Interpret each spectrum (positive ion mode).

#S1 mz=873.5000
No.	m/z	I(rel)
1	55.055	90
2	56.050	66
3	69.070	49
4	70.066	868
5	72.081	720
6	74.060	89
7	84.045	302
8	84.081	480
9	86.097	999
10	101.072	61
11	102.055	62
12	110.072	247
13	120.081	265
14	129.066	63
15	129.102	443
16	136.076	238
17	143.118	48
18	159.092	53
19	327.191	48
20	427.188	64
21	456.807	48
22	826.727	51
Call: By mass alone: 159.092 C10H11N2+, 136.076 C8H10NO+, 129.066 C5H9N2O2+, 120.081 C8H10N+, 110.072 C5H8N3+, 102.055 C4H8NO2+, 101.072 C4H9N2O+, 86.097 C5H12N+, 84.081 C5H10N+, 84.045 C4H6NO+, 74.060 C3H8NO+, 72.081 C4H10N+, 70.066 C4H8N+, 56.050 C3H6N+, 55.055 C4H7+. Often a marker: 136.076 (tyrosine immonium), 120.081 (phenylalanine immonium), 110.072 (histidine immonium); isomers are possible. Formula: undetermined. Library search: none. It comes off at 5.1 min.

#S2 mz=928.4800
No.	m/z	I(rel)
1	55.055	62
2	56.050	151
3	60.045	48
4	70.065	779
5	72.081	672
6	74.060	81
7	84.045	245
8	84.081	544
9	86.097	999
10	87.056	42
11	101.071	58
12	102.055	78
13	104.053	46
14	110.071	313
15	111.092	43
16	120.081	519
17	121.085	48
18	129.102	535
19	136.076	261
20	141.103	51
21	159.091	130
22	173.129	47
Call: By mass alone: 159.091 C10H11N2+, 141.103 C7H13N2O+, 136.076 C8H10NO+, 120.081 C8H10N+, 110.071 C5H8N3+, 102.055 C4H8NO2+, 101.071 C4H9N2O+, 86.097 C5H12N+, 84.081 C5H10N+, 84.045 C4H6NO+, 74.060 C3H8NO+, 72.081 C4H10N+, 70.065 C4H8N+, 56.050 C3H6N+, 55.055 C4H7+. Often a marker: 136.076 (tyrosine immonium), 120.081 (phenylalanine immonium), 110.071 (histidine immonium); isomers are possible. Formula: undetermined. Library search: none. It comes off at 4.7 min.

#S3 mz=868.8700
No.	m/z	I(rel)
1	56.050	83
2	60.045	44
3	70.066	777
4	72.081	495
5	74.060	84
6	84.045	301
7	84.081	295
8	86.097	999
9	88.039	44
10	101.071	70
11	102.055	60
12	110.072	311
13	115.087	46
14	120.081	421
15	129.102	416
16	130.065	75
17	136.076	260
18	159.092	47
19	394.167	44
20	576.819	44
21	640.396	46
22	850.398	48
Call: By mass alone: 136.076 C8H10NO+, 130.065 C9H8N+, 120.081 C8H10N+, 110.072 C5H8N3+, 102.055 C4H8NO2+, 101.071 C4H9N2O+, 86.097 C5H12N+, 84.081 C5H10N+, 84.045 C4H6NO+, 74.060 C3H8NO+, 72.081 C4H10N+, 70.066 C4H8N+, 56.050 C3H6N+. Often a marker: 136.076 (tyrosine immonium), 120.081 (phenylalanine immonium), 110.072 (histidine immonium); isomers are possible. Formula: undetermined. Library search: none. It comes off at 5.3 min.

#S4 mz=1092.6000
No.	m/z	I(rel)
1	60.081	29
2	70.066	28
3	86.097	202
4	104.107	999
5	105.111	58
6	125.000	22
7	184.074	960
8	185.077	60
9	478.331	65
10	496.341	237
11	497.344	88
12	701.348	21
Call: By mass alone: 104.107 C5H14NO+, 86.097 C5H12N+. Often a marker: 104.107 (choline); isomers are possible. Formula: undetermined. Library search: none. It comes off at 6.2 min.

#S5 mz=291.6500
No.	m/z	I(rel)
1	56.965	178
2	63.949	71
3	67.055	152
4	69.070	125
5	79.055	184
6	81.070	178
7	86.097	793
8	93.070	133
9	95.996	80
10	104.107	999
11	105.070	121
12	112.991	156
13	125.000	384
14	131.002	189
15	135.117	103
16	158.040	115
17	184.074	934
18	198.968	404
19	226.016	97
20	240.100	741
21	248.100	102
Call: By mass alone: 86.097 C5H12N+, 81.070 C6H9+, 79.055 C6H7+, 69.070 C5H9+, 67.055 C5H7+. Formula: undetermined. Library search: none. It comes off at 6.1 min.

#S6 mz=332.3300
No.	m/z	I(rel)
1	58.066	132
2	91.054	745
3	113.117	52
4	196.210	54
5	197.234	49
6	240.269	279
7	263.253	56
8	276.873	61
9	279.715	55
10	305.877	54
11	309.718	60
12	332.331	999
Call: [M]+ of C23H42N; probably Benzyl-dimethyl-tetradecylammonium, CCCCCCCCCCCCCC[N+](C)(C)Cc1ccccc1 or a near isomer. Likely class: Benzene and substituted derivatives. A better scan would help confirm this. Confidence 0.89. It comes off at 6.7 min.
Peak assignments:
- 58.066 C3H8N+
- 91.054 C7H7+
- 240.269 C16H34N+ (C7H8 lost)
- 332.331 C23H42N+ (precursor)
Ranked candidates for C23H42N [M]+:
- Benzyl-dimethyl-tetradecylammonium, CCCCCCCCCCCCCC[N+](C)(C)Cc1ccccc1 0.89
- other 0.11

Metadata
Organism or sample type: Mus musculus
Mass spectrometer: Q Exactive
Preparation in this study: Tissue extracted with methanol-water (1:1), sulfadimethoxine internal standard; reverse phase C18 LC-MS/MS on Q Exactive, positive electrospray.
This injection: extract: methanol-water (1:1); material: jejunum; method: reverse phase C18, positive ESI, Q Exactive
Data set: ABX 3D Mouse Plates 1-16
Repository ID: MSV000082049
